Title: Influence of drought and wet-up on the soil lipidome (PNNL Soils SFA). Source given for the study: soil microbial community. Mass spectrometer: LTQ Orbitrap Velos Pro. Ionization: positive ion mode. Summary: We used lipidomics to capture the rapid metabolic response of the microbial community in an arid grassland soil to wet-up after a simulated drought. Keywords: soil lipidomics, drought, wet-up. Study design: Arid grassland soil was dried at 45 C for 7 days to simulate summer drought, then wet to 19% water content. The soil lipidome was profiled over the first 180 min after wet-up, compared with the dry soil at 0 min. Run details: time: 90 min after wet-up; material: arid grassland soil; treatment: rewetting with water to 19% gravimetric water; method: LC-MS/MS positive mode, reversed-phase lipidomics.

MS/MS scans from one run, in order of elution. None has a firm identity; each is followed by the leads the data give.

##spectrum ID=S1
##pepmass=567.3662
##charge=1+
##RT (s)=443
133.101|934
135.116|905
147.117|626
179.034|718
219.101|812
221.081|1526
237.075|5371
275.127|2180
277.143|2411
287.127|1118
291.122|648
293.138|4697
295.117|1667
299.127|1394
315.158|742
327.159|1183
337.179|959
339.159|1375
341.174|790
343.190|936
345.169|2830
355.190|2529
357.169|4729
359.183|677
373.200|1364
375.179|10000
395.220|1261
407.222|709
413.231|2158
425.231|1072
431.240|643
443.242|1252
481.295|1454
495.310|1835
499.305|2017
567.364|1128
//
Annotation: Ion C35H51O6+, likely [M+H]+ of C35H50O6; structure open. Estimated probability 0.83.
Assigned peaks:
- 567.364 = precursor
- 499.305 = C30H43O6+
- 495.310 = C31H43O5+
- 481.295 = C30H41O5+
- 443.242 = C26H35O6+
- 431.240 = C25H35O6+
- 425.231 = C26H33O5+
- 413.231 = C25H33O5+
- 395.220 = C25H31O4+
- 375.179 = C21H27O6+
- 373.200 = C22H29O5+
- 359.183 = C21H27O5+
- 357.169 = C21H25O5+
- 355.190 = C22H27O4+
- 345.169 = C20H25O5+
- 343.190 = C21H27O4+
- 341.174 = C21H25O4+
- 339.159 = C21H23O4+
- 337.179 = C22H25O3+
- 327.159 = C20H23O4+
- 315.158 = C19H23O4+
- 299.127 = C18H19O4+
- 295.117 = C15H19O6+
- 293.138 = C16H21O5+
- 291.122 = C16H19O5+
- 287.127 = C17H19O4+
- 277.143 = C16H21O4+
- 275.127 = C16H19O4+
- 237.075 = C12H13O5+
- 221.081 = C12H13O4+
- 219.101 = C13H15O3+
- 179.034 = C9H7O4+
- 147.117 = C11H15+
- 135.116 = C10H15+
- 133.101 = C10H13+

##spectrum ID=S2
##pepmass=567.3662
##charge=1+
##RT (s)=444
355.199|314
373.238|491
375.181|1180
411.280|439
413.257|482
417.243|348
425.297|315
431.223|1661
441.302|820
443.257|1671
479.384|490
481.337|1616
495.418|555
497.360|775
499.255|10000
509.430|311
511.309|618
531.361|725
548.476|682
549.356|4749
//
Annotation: Ion formula C35H51O6+; adduct and structure open. A better scan would help confirm this. Some main peaks are unassigned, so the spectrum may be mixed.

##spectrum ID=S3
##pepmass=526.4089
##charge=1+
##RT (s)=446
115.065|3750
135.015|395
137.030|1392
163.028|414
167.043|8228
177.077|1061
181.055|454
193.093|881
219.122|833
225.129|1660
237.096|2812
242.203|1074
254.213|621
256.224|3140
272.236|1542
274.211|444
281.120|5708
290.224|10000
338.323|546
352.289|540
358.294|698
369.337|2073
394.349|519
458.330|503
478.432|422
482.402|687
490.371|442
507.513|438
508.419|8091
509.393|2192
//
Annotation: Best ion formula, uncertain: C30H56NO6+. A better scan would help confirm this.

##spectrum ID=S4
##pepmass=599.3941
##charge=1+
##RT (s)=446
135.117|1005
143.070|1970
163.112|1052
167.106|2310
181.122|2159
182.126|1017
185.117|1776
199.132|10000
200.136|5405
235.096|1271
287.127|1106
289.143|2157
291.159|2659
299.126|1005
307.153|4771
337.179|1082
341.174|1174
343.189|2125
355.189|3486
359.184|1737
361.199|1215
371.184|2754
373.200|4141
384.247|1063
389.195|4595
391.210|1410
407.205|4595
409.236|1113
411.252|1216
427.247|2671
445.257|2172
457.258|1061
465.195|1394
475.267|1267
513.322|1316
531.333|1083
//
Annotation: Best ion formula, uncertain: C32H56NO9+. What was isolated is the M+1 isotope of that ion.

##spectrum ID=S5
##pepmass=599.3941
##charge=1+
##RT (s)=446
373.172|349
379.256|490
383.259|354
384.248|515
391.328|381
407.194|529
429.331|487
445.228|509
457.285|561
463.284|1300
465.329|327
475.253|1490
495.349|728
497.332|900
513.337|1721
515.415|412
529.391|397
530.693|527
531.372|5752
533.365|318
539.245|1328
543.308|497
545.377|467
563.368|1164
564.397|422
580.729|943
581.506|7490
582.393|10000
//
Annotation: Best ion formula, uncertain: C36H55O7+. A better scan would help confirm this.

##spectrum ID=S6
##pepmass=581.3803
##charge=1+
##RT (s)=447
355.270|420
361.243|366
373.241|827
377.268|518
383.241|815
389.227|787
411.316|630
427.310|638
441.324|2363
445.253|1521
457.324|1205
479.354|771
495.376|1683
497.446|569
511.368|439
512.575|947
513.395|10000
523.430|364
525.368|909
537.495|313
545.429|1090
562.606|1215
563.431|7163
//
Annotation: Best ion formula, uncertain: C36H53O6+. A better scan would help confirm this. Some main peaks are unassigned, so the spectrum may be mixed.

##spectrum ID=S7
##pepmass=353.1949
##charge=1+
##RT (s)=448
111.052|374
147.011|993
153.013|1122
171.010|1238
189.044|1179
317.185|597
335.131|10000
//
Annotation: Ion formula C19H29O6+; adduct and structure open. A better scan would help confirm this. Some main peaks are unassigned, so the spectrum may be mixed.

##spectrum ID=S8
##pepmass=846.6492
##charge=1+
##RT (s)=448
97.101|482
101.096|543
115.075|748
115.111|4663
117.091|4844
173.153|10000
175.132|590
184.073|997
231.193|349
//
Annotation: Ion C43H92NO14+, likely [M+NH4]+ of C43H88O14; structure open. Class: Organooxygen compounds. Estimated probability 0.83.
Candidates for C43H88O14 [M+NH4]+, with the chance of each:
- CCCCOCC(C)OCC(C)OCC(C)OCC(C)OCC(C)OCC(C)OCC(C)OCC(C)OCC(C)OCC(C)OCC(C)OCC(C)OCC(C)O (in silico): 17%
- CCCCOC(C)COC(C)COC(C)COC(C)COC(C)COC(C)COC(C)COC(C)COC(C)COC(C)COC(C)COC(C)COC(C)CO: 9%
- none of these: 74%
Assigned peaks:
- 175.132 = C9H19O3+
- 173.153 = C10H21O2+
- 117.091 = C6H13O2+
- 115.111 = C7H15O+
- 115.075 = C6H11O2+
- 101.096 = C6H13O+
- 97.101 = C7H13+

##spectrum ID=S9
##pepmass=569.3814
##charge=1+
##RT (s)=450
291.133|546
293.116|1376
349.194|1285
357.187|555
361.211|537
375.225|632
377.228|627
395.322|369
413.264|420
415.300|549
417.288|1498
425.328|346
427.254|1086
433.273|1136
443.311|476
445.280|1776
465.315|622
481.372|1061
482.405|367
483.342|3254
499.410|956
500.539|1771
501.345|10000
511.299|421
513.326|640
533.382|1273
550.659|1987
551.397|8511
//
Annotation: Ion formula C35H53O6+; adduct and structure open. A better scan would help confirm this. Some main peaks are unassigned, so the spectrum may be mixed.

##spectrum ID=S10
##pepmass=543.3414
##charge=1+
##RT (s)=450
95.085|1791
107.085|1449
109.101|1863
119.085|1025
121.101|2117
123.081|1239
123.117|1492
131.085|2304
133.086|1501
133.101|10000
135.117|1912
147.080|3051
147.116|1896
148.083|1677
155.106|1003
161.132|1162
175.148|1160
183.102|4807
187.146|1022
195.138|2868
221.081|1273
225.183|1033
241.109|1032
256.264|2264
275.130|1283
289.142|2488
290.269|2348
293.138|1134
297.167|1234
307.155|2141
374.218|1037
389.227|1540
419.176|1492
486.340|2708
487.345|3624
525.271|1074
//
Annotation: Best ion formula, uncertain: C31H47N2O6+. A better scan would help confirm this. Estimated probability 0.77.
Assigned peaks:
- 374.218 = C21H30N2O4+•
- 307.155 = C20H21NO2+•
- 297.167 = C16H25O5+
- 293.138 = C16H21O5+
- 290.269 = C16H36NO3+
- 289.142 = C17H21O4+
- 275.130 = C19H17NO+•
- 256.264 = C16H34NO+
- 241.109 = C15H15NO2+•
- 221.081 = C12H13O4+
- 195.138 = C12H19O2+
- 183.102 = C10H15O3+
- 175.148 = C13H19+
- 161.132 = C12H17+
- 155.106 = C9H15O2+
- 147.116 = C11H15+
- 147.080 = C10H11O+
- 135.117 = C10H15+
- 133.101 = C10H13+
- 131.085 = C10H11+
- 123.117 = C9H15+
- 123.081 = C8H11O+
- 121.101 = C9H13+
- 119.085 = C9H11+
- 109.101 = C8H13+
- 107.085 = C8H11+
- 95.085 = C7H11+

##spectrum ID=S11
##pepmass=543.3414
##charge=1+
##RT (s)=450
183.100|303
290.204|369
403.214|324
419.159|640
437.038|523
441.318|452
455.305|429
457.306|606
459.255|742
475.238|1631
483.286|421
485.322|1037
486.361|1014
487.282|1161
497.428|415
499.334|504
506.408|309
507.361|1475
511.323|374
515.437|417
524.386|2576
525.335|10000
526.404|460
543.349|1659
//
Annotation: Best ion formula, uncertain: C31H47N2O6+. A better scan would help confirm this.

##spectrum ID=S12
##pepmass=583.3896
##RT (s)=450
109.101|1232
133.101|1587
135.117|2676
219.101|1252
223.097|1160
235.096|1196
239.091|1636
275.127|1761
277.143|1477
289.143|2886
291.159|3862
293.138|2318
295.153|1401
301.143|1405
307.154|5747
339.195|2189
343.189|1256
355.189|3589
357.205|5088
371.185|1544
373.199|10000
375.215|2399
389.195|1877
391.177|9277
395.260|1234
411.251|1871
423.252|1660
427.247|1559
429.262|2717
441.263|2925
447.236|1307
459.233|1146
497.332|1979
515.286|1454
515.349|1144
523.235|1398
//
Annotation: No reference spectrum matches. No formula scored well. Small ions: 135.117 C10H15+, 133.101 C10H13+, 109.101 C8H13+.

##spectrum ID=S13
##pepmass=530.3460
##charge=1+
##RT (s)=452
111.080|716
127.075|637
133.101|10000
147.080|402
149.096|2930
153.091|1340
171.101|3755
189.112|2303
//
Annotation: Ion C31H48NO6+, likely [M+NH4]+ of C31H44O6; structure open. Estimated probability 0.86.
Assigned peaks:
- 189.112 = C9H17O4+
- 171.101 = C9H15O3+
- 153.091 = C9H13O2+
- 149.096 = C10H13O+
- 147.080 = C10H11O+
- 133.101 = C10H13+
- 127.075 = C7H11O2+
- 111.080 = C7H11O+

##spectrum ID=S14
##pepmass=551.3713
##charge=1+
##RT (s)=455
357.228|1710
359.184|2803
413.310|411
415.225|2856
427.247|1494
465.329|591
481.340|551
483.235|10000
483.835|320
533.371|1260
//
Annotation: Best ion formula, uncertain: C35H51O5+. A better scan would help confirm this. Some main peaks are unassigned, so the spectrum may be mixed.

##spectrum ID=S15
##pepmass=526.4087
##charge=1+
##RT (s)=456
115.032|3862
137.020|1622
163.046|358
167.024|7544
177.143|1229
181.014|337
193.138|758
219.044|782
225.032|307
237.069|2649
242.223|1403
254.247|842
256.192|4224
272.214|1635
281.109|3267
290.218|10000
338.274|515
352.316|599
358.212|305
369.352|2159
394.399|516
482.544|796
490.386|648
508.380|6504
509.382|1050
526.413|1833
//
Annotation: Best ion formula, uncertain: C30H56NO6+. A better scan would help confirm this. Some main peaks are unassigned, so the spectrum may be mixed.

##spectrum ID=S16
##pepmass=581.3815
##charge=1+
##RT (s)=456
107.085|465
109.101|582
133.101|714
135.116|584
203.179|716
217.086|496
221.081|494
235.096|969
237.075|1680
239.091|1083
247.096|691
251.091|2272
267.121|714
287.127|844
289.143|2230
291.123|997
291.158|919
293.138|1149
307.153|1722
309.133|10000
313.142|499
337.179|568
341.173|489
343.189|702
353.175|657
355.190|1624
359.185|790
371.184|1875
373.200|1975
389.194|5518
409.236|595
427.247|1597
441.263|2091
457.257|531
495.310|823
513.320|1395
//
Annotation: Best ion formula, uncertain: C36H53O6+. Estimated probability 0.58.
Assigned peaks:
- 513.320 = C31H45O6+
- 495.310 = C31H43O5+
- 457.257 = C27H37O6+
- 441.263 = C27H37O5+
- 427.247 = C26H35O5+
- 409.236 = C26H33O4+
- 389.194 = C22H29O6+
- 373.200 = C22H29O5+
- 371.184 = C22H27O5+
- 359.185 = C21H27O5+
- 355.190 = C22H27O4+
- 353.175 = C22H25O4+
- 343.189 = C21H27O4+
- 341.173 = C21H25O4+
- 337.179 = C22H25O3+
- 313.142 = C19H21O4+
- 309.133 = C16H21O6+
- 307.153 = C17H23O5+
- 293.138 = C16H21O5+
- 291.158 = C17H23O4+
- 291.123 = C16H19O5+
- 289.143 = C17H21O4+
- 287.127 = C17H19O4+
- 267.121 = C14H19O5+
- 251.091 = C13H15O5+
- 247.096 = C14H15O4+
- 239.091 = C12H15O5+
- 237.075 = C12H13O5+
- 235.096 = C13H15O4+
- 221.081 = C12H13O4+
- 217.086 = C13H13O3+
- 203.179 = C15H23+
- 135.116 = C10H15+
- 133.101 = C10H13+
- 109.101 = C8H13+
- 107.085 = C8H11+
